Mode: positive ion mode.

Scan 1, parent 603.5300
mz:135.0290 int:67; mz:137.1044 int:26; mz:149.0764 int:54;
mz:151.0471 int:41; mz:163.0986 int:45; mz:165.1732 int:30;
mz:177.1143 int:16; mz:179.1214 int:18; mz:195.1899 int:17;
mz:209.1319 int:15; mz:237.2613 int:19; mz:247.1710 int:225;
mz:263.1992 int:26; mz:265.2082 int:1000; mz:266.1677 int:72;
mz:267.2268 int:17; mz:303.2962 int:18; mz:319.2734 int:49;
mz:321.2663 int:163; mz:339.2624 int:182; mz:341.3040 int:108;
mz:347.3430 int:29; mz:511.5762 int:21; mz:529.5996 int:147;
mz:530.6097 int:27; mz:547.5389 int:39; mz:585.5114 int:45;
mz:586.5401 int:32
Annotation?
Ion formula probably C39H71O4+. A better scan would help confirm this. Retention 72.4 min.

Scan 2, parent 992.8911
mz:311.2151 int:28; mz:597.7055 int:13; mz:598.5429 int:21;
mz:604.6328 int:17; mz:609.5872 int:22; mz:625.5915 int:81;
mz:626.5919 int:68; mz:635.7599 int:16; mz:637.6039 int:25;
mz:647.6520 int:1000; mz:654.7526 int:14; mz:663.8007 int:21;
mz:679.7025 int:13; mz:682.6196 int:29; mz:688.7369 int:22;
mz:691.7258 int:17; mz:693.7121 int:33; mz:707.6081 int:41;
mz:708.7348 int:62 "C50H94N+"; mz:709.7368 int:82 "C47H97O3+"; mz:710.6332 int:162;
mz:711.7343 int:32; mz:719.7111 int:74; mz:735.7123 int:43;
mz:736.7137 int:54 "C47H94NO4+"; mz:957.9748 int:39; mz:975.8528 int:665;
mz:976.9010 int:17
What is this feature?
Ion formula probably C65H118NO5+. Another ion of the same compound would help confirm this. Confidence 0.68. Retention 72.6 min.

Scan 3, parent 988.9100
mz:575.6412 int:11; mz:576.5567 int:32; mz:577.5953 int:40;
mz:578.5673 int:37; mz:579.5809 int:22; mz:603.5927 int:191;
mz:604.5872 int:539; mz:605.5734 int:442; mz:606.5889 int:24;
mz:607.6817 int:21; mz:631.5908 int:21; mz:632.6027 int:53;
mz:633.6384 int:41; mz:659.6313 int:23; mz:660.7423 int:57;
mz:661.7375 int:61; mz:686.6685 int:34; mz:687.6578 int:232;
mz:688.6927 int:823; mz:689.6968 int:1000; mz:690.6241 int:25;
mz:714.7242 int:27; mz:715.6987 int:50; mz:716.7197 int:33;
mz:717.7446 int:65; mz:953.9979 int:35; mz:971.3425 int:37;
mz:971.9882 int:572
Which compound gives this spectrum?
Ion formula probably C63H120NO6+. What was isolated is the M+2 isotope of that ion. Confidence 0.87. Retention 72.4 min.

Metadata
Organism or sample type: Homo sapiens
MS platform: LTQ Orbitrap Velos
Study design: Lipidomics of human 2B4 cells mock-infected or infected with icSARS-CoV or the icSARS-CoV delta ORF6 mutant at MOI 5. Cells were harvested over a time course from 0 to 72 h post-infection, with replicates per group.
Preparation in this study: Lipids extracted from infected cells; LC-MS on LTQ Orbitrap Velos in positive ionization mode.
Run details: treatment: icSARS-CoV delta ORF6 mutant infection; material: cells; method: lipidomics, positive ionization, LTQ Orbitrap Velos; dose: MOI 5; strain: 2B4; time: 48 h post-infection
Project: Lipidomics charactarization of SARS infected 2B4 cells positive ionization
